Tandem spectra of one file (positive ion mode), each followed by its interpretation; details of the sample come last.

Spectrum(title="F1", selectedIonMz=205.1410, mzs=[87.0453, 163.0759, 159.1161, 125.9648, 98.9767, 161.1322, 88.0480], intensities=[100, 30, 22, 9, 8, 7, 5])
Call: Unknown. Retention time: 163 s.

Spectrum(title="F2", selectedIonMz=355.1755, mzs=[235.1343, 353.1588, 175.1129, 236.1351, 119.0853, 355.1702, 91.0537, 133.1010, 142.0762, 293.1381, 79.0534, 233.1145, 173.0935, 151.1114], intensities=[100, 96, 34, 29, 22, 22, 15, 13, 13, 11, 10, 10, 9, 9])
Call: Neutral losses: C6H12O6 to 175.1129. By mass alone: 133.1010 C10H13+, 119.0853 C9H11+, 91.0537 C7H7+, 79.0534 C6H7+. Possible markers: 91.0537 (benzyl or tropylium). Retention time: 176 s.

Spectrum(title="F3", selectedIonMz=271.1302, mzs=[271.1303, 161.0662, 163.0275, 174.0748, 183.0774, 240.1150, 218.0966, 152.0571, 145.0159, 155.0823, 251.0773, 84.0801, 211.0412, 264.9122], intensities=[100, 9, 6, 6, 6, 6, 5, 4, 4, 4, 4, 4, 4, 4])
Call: By mass alone: 84.0801 C5H10N+. Possible markers: 84.0801 (lysine or pipecolate immonium). Retention time: 126 s.

Spectrum(title="F4", selectedIonMz=215.1277, mzs=[95.0851, 96.0889, 155.1084, 113.0901, 93.0701, 179.1430, 161.2102, 135.0001, 87.0440, 107.0826, 143.0695, 199.1686, 85.0648, 94.0715], intensities=[100, 11, 11, 8, 8, 6, 5, 4, 4, 4, 4, 3, 3, 3], assignment=["C7H11+", "", "", "", "C7H9+", "", "", "", "", "", "", "", "", ""])
Call: Composition C11H19O4+; not identified further. A better scan would help confirm this. Retention time: 177 s.

Spectrum(title="F5", selectedIonMz=276.2164, mzs=[87.0437, 276.2164, 95.0843, 88.0750, 215.1290, 88.0481, 228.1907, 186.1802, 190.1791], intensities=[100, 86, 15, 4, 4, 3, 3, 2, 2], assignment=["C4H7O2+", "C14H30NO4+ (precursor)", "", "", "", "", "", "", ""])
Call: Tentative composition C14H30NO4+. A better scan would help confirm this. Retention time: 177 s.

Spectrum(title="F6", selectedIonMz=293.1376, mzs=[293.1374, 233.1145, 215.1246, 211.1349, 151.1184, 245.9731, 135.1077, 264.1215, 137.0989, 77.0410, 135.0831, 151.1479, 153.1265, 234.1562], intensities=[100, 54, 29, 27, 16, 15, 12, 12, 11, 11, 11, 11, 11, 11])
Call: Tentative composition C14H22NaO5+. A better scan would help confirm this. Retention time: 174 s.

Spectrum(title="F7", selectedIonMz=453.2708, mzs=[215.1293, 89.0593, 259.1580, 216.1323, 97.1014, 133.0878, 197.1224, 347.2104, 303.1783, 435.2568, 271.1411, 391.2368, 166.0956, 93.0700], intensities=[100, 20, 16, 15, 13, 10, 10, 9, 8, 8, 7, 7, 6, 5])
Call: By mass alone: 97.1014 C7H13+, 93.0700 C7H9+, 89.0593 C4H9O2+. Possible markers: 89.0593 (polyethylene glycol unit). Retention time: 165 s.

Spectrum(title="F8", selectedIonMz=260.2226, mzs=[260.2236, 87.0437, 200.1994, 121.1017, 88.0756, 85.0620, 97.0646, 217.9512, 102.0883, 146.1170, 139.1167, 107.0863, 218.2194, 168.9930], intensities=[100, 38, 18, 13, 6, 5, 3, 3, 3, 3, 3, 3, 3, 3], assignment=["C14H30NO3+ (precursor)", "C4H7O2+", "", "C9H13+", "C4H10NO+", "", "C6H9O+", "", "", "C7H16NO2+", "", "C8H11+", "", ""])
Call: Tentative composition C14H30NO3+. Retention time: 170 s.

Spectrum(title="F9", selectedIonMz=191.1074, mzs=[145.1016, 117.0699, 191.1073, 121.9659, 163.0739, 118.0780, 123.9621, 122.9769, 138.1571, 107.0479, 115.0427, 105.0686, 150.0939, 155.0851], intensities=[100, 62, 62, 48, 32, 21, 14, 11, 11, 10, 9, 8, 8, 8], assignment=["C11H13+", "C9H9+", "C12H15O2+ (precursor)", "", "", "C9H10+•", "", "", "", "", "", "", "", "C12H11+"])
Call: Composition C12H15O2+; not identified further. A better scan would help confirm this. Retention time: 168 s.

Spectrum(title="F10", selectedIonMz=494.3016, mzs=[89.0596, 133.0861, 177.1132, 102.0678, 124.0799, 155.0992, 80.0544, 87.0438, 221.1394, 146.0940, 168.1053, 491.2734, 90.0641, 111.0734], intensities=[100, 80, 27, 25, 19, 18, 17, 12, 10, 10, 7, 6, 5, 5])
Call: By mass alone: 133.0861 C6H13O3+, 89.0596 C4H9O2+, 87.0438 C4H7O2+. Possible markers: 133.0861 (polyethylene glycol unit), 89.0596 (polyethylene glycol unit). Retention time: 157 s.

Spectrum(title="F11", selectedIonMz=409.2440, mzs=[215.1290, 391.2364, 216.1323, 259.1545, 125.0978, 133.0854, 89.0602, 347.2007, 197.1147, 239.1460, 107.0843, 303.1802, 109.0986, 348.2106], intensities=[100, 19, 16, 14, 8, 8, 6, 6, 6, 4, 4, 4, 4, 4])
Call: Tentative composition C19H37O9+. A better scan would help confirm this. Retention time: 163 s.

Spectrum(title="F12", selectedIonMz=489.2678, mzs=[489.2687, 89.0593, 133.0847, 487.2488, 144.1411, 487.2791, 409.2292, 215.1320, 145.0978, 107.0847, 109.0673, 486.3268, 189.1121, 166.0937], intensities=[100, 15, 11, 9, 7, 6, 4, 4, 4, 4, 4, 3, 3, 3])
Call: By mass alone: 107.0847 C8H11+, 89.0593 C4H9O2+. Possible markers: 89.0593 (polyethylene glycol unit). Retention time: 172 s.

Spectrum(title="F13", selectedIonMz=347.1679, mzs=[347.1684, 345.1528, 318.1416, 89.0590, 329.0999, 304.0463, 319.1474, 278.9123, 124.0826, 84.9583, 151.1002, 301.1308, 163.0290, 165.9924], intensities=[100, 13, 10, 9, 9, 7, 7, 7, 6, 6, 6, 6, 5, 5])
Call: By mass alone: 89.0590 C4H9O2+. Possible markers: 89.0590 (polyethylene glycol unit). Retention time: 67 s.

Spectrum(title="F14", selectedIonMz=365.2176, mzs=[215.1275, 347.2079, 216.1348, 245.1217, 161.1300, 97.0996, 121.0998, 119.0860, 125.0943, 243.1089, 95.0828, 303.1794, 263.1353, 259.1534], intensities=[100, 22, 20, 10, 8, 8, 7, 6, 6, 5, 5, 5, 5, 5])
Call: Neutral losses: H2O to 347.2079. By mass alone: 119.0860 C9H11+. Formula candidates: C18H29N4O4+ (62% of fragment height). Retention time: 162 s.

Spectrum(title="F15", selectedIonMz=431.2257, mzs=[431.2246, 133.0856, 89.0591, 177.1134, 102.0674, 80.0538, 134.0909, 155.1015, 144.0771, 87.0409, 103.0691, 125.0842, 283.1885, 239.1686], intensities=[100, 12, 10, 5, 3, 2, 1, 1, 1, 1, 1, 1, 1, 1], assignment=["C19H36NaO9+ (precursor)", "C6H13O3+", "C4H9O2+", "", "", "", "", "", "", "", "", "", "", ""])
Call: C19H36NaO9+; most likely C19H36O9 as [M+Na]+. No structure assigned. Another ion of the same compound would help confirm this. Retention time: 162 s.

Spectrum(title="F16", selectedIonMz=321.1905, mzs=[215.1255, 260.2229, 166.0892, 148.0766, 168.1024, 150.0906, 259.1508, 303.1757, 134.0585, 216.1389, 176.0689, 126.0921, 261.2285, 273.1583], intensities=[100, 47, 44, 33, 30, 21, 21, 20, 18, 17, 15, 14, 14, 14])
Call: By mass alone: 126.0921 C7H12NO+. Retention time: 160 s.

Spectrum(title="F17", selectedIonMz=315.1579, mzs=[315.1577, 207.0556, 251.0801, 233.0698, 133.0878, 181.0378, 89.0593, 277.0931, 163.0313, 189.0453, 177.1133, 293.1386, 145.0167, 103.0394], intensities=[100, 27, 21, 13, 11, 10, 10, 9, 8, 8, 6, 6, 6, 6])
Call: By mass alone: 103.0394 C4H7O3+, 89.0593 C4H9O2+. Possible markers: 89.0593 (polyethylene glycol unit). Retention time: 141 s.

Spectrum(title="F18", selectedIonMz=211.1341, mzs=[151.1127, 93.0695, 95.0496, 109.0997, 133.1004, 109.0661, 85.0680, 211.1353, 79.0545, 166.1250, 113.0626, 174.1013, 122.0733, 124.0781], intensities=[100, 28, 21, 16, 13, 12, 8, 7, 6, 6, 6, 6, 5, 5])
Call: Composition C12H19O3+; not identified further. A better scan would help confirm this. Retention time: 174 s.

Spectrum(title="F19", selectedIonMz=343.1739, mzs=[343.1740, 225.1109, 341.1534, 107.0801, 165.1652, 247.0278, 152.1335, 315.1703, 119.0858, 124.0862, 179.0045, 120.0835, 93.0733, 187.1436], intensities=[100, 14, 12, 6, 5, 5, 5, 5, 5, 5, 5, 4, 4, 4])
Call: By mass alone: 124.0862 C6H10N3+, 119.0858 C9H11+. Retention time: 160 s.

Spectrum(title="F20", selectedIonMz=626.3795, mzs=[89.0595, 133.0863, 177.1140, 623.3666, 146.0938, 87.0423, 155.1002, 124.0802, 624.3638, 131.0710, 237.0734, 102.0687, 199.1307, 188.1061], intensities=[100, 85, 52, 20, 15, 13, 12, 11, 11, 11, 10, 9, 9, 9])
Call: By mass alone: 133.0863 C6H13O3+, 131.0710 C6H11O3+, 89.0595 C4H9O2+. Possible markers: 133.0863 (polyethylene glycol unit), 89.0595 (polyethylene glycol unit). Retention time: 162 s.

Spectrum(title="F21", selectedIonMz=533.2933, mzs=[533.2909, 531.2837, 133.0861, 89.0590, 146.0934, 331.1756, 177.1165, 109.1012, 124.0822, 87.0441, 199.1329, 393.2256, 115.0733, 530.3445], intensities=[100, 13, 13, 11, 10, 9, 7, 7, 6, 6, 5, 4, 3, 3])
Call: By mass alone: 133.0861 C6H13O3+, 109.1012 C8H13+, 89.0590 C4H9O2+, 87.0441 C4H7O2+. Possible markers: 133.0861 (polyethylene glycol unit), 89.0590 (polyethylene glycol unit). Retention time: 173 s.

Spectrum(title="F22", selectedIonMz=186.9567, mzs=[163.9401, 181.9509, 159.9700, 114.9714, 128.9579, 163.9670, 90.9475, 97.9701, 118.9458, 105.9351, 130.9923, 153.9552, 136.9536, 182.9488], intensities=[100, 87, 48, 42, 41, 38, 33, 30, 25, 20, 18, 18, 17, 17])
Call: Likely inorganic or metal-containing ion. Retention time: 32 s.

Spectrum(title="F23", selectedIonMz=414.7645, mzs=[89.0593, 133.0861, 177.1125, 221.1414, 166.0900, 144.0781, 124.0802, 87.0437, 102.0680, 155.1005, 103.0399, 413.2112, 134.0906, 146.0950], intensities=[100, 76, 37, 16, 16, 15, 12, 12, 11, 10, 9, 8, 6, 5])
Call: By mass alone: 133.0861 C6H13O3+, 89.0593 C4H9O2+, 87.0437 C4H7O2+. Possible markers: 133.0861 (polyethylene glycol unit), 89.0593 (polyethylene glycol unit). Retention time: 151 s.

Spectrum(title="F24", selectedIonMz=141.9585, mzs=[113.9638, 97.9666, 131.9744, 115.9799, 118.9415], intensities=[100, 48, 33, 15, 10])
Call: Likely inorganic or metal-containing ion. Retention time: 48 s.

Spectrum(title="F25", selectedIonMz=387.2744, mzs=[205.1327, 175.1441, 206.1404, 129.0524, 385.2177, 107.0866, 368.1622, 177.1204, 241.1922, 260.9089, 95.0858, 178.1086, 178.1676, 103.0382], intensities=[100, 13, 12, 9, 8, 7, 7, 7, 7, 7, 6, 6, 6, 6], assignment=["C12H17N2O+", "C8H19N2O2+", "C12H18N2O+•", "", "", "", "", "", "", "", "C7H11+", "", "", ""])
Call: Tentative composition C20H36N4NaO2+. A better scan would help confirm this. Retention time: 89 s.

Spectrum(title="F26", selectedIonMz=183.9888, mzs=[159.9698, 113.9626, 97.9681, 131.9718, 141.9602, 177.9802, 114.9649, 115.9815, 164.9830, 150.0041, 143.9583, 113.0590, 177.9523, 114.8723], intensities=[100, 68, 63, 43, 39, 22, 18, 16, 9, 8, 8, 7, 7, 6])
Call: Likely inorganic or metal-containing ion. Retention time: 57 s.

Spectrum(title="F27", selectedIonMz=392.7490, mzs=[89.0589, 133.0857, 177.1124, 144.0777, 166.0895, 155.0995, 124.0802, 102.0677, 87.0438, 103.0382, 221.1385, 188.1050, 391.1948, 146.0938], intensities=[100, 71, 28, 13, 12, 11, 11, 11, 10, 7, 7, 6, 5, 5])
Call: By mass alone: 103.0382 C4H7O3+, 89.0589 C4H9O2+, 87.0438 C4H7O2+. Possible markers: 89.0589 (polyethylene glycol unit). Retention time: 150 s.

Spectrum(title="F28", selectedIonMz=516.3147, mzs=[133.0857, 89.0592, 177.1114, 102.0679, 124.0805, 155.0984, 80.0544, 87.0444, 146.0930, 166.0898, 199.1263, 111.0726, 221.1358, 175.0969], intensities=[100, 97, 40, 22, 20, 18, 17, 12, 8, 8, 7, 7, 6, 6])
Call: By mass alone: 89.0592 C4H9O2+, 87.0444 C4H7O2+. Possible markers: 89.0592 (polyethylene glycol unit). Retention time: 157 s.

Spectrum(title="F29", selectedIonMz=432.2807, mzs=[133.0860, 415.2535, 89.0594, 177.1127, 416.2585, 221.1407, 432.2817, 107.0693, 134.0895, 327.2011, 371.2287, 239.1492, 283.1742, 265.1641], intensities=[100, 90, 76, 60, 15, 12, 9, 6, 6, 6, 5, 5, 4, 4], assignment=["C6H13O3+ from *CCOCCOCCO", "C18H39O10+", "C4H9O2+ from *CCOCCO", "C8H17O4+ from *CCOCCOCCOCCO", "", "C13H19NO2+•", "C18H42NO10+ (precursor)", "C4H11O3+ from *OCCOCCO", "", "C14H31O8+ from *OCCOCCOCCOCCOCCOCCOCCO", "C16H35O9+ from *OCCOCCOCCOCCOCCOCCOCCOCCO", "C10H23O6+ from *OCCOCCOCCOCCOCCO", "", ""])
Call: Likely Nonaethylene glycol, OCCOCCOCCOCCOCCOCCOCCOCCOCCO (C18H38O10, [M+NH4]+). Likely class: Organooxygen compounds. Retention time: 53 s.
Structure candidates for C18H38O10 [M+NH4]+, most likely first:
  0.86 Nonaethylene glycol, OCCOCCOCCOCCOCCOCCOCCOCCOCCO
  0.14 something else

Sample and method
Species: Homo sapiens
Acquired on: maXis
Run details: method: maXis QTOF LC-MS
Title: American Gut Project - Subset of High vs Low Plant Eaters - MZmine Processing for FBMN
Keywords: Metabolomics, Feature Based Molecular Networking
